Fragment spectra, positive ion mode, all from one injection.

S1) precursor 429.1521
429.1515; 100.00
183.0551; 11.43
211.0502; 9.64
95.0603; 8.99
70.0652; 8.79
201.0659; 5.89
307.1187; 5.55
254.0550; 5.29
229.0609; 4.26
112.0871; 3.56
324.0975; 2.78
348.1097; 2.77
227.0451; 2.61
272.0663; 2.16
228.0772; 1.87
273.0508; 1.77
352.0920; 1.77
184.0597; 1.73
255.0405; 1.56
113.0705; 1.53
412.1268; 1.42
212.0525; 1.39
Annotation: Fragments with one fitting formula: 113.0705 C5H9N2O+, 95.0603 C5H7N2+, 70.0652 C4H8N+. No confident formula. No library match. Retention time: 5.2 min.

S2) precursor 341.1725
341.1718; 100.00 = precursor
298.0976; 40.97
282.1237; 37.40 = C16H16N3O2+
183.0553; 14.16 = C11H7N2O+
157.0757; 13.35 = C10H9N2+
212.0820; 10.67 = C12H10N3O+
324.1460; 9.06 = C17H18N5O2+
155.0607; 8.93 = C10H7N2+
185.0710; 8.51 = C11H9N2O+
165.0655; 8.23 = C8H9N2O2+
283.1266; 6.64
240.0774; 6.48 = C13H10N3O2+
201.0661; 5.23 = C11H9N2O2+
130.0649; 4.15 = C9H8N+
70.0656; 3.96 = C4H8N+
254.1290; 3.71 = C15H16N3O+
137.0712; 3.64 = C7H9N2O+
241.0837; 3.48
297.0904; 3.34
237.1014; 3.08 = C15H13N2O+
98.0601; 3.04 = C5H8NO+
264.1129; 3.03 = C16H14N3O+
Annotation: Likely formula C17H20N6O2 ([M+H]+, ion C17H21N6O2+). Estimated probability 0.92. Retention time: 5.8 min.
Chance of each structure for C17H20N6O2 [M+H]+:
  N=C(N)NCCCC1NC(=O)C(=Cc2c[nH]c3ccccc23)NC1=O (in silico) 0.22
  other 0.78

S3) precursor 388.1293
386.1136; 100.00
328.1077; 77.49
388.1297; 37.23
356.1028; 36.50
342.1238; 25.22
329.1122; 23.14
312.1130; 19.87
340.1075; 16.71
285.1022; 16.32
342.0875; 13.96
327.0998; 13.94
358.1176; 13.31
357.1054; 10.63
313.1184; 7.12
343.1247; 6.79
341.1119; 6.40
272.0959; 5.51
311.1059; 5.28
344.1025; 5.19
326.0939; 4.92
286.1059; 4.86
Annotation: Mass differences fit CH4O to 356.1028, CH2O2 to 342.1238, C2H6O to 342.0875, C2H4O2 to 328.1077. No confident formula. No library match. Retention time: 5.8 min.

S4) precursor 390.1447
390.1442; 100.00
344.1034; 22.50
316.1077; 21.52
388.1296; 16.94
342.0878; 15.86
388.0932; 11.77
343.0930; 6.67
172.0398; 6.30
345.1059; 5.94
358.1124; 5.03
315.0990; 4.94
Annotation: Mass differences fit C2H6O to 344.1034. Formula candidates: C22H20N3O4+, score 0.54. Top candidate: [M+H]+ of C22H19N3O4. If C22H20N3O4+: main product ions: 316.1077 C19H14N3O2+, 172.0398 C10H6NO2+. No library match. Retention time: 6.1 min.

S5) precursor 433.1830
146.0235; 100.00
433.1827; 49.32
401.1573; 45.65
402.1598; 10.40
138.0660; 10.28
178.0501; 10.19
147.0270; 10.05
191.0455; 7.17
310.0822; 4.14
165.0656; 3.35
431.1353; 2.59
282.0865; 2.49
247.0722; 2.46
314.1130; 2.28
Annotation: Mass differences fit CH4O to 401.1573. No confident formula. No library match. Retention time: 6.1 min.

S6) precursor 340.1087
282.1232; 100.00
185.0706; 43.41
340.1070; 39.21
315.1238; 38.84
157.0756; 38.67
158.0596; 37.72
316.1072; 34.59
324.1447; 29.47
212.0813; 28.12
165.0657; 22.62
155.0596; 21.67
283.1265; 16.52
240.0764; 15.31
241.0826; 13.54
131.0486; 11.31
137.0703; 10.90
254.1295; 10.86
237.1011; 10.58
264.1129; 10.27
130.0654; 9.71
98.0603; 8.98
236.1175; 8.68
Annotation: Tentative composition C21H14N3O2+. This ion alone may not settle the call. Retention time: 6.2 min.

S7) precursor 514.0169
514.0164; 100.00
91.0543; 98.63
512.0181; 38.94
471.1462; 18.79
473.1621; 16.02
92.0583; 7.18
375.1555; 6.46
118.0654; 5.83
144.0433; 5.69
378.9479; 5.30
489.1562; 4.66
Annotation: Fragments with one fitting formula: 118.0654 C8H8N+, 91.0543 C7H7+. No confident formula. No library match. Retention time: 6.3 min.

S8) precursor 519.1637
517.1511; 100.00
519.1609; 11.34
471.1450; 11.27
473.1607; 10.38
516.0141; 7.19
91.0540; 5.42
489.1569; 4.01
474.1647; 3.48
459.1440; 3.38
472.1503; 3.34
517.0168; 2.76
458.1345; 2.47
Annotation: Fragments with one fitting formula: 91.0540 C7H7+. Formula candidates: C24H32NaO9S+, score 0.20. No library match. Retention time: 6.3 min.

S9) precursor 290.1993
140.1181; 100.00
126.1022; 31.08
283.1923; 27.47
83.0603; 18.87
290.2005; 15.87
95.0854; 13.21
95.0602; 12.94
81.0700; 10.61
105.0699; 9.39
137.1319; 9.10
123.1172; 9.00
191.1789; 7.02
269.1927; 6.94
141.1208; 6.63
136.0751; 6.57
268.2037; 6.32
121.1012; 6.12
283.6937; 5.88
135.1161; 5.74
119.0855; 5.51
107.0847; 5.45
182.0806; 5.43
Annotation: Fragments with one fitting formula: 137.1319 C10H17+, 126.1022 C6H12N3+, 123.1172 C9H15+, 95.0854 C7H11+, 95.0602 C5H7N2+, 83.0603 C4H7N2+, 81.0700 C6H9+. No confident formula. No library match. Retention time: 6.7 min.

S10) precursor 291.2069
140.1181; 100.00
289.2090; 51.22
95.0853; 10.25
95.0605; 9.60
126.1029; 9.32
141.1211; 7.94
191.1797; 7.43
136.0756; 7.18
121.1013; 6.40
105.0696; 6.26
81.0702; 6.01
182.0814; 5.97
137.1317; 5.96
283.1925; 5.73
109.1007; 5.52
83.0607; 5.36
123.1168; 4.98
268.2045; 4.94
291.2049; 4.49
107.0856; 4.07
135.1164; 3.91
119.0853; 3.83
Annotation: Fragments with one fitting formula: 137.1317 C10H17+, 136.0756 C8H10NO+, 121.1013 C9H13+, 109.1007 C8H13+, 105.0696 C8H9+, 95.0853 C7H11+, 95.0605 C5H7N2+, 83.0607 C4H7N2+, 81.0702 C6H9+. No confident formula. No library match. Retention time: 6.7 min.

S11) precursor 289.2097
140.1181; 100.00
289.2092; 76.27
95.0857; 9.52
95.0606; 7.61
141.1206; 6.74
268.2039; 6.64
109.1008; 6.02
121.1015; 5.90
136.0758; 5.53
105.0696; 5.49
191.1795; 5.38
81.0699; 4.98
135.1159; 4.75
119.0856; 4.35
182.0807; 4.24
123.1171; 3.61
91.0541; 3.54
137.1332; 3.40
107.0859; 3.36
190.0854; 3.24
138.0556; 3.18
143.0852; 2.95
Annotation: No confident formula. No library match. Retention time: 6.7 min.

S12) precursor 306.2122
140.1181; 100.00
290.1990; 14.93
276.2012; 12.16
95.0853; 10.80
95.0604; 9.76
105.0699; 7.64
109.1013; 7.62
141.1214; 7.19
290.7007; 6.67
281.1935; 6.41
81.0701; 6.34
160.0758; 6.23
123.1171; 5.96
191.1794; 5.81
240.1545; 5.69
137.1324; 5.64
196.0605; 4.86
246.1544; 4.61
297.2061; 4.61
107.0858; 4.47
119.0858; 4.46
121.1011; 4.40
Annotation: Mass differences fit CH2O to 276.2012. Fragments with one fitting formula: 105.0699 C8H9+, 95.0853 C7H11+, 95.0604 C5H7N2+, 81.0701 C6H9+. No confident formula. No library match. Retention time: 6.8 min.

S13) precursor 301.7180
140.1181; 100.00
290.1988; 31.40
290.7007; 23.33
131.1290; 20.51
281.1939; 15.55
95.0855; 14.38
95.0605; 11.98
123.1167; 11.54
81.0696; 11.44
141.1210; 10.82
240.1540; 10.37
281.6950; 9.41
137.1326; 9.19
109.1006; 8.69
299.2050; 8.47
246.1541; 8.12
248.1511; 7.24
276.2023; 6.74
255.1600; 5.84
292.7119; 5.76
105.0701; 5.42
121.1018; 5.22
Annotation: Fragments with one fitting formula: 95.0855 C7H11+, 95.0605 C5H7N2+, 81.0696 C6H9+. No confident formula. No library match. Retention time: 6.8 min.

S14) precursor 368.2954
368.2943; 100.00 = precursor
162.0911; 20.63 = C10H12NO+
350.2846; 19.81 = C25H36N+
347.2292; 14.39
140.1178; 10.57
191.1791; 9.99
212.1432; 9.49 = C15H18N+
106.0652; 8.81 = C7H8N+
108.0807; 7.71 = C7H10N+
347.7320; 7.70
134.0965; 6.34 = C9H12N+
120.0809; 6.24 = C8H10N+
148.1124; 6.24 = C10H14N+
146.0962; 5.57 = C10H12N+
95.0853; 5.34 = C7H11+
351.2878; 5.31
132.0813; 4.51 = C9H10N+
80.0498; 4.48 = C5H6N+
109.1014; 3.84 = C8H13+
94.0654; 3.83 = C6H8N+
121.1007; 3.63 = C9H13+
186.1279; 3.62 = C13H16N+
Annotation: Likely formula C25H37NO ([M+H]+, ion C25H38NO+). Estimated probability 0.82. Retention time: 6.8 min.
Chance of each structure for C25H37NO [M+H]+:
  CC1(C)CCCC2(C)C1CCC1(C)C3CCc4c[nH]cc4C3(C)C(=O)CC21 (in silico) 0.13
  other 0.87

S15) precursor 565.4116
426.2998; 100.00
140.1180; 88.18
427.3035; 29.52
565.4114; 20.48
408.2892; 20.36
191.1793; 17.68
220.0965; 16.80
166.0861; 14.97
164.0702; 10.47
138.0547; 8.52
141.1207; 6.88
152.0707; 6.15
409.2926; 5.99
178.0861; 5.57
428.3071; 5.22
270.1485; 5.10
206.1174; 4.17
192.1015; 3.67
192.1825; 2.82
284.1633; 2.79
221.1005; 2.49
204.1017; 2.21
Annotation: Fragments with one fitting formula: 152.0707 C8H10NO2+, 138.0547 C7H8NO2+. No confident formula. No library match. Retention time: 6.8 min.

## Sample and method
Species: Hyrtios (sponge)
Sample metadata: material: frozen sponge tissue; method: C18 reversed phase, positive ESI, Bruker ImpactII Qq-TOF; extract: dichloromethane-methanol (1:1); setting: Solomon Islands
Dataset: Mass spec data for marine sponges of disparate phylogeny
Tags: Marine sponge, Natural products
MassIVE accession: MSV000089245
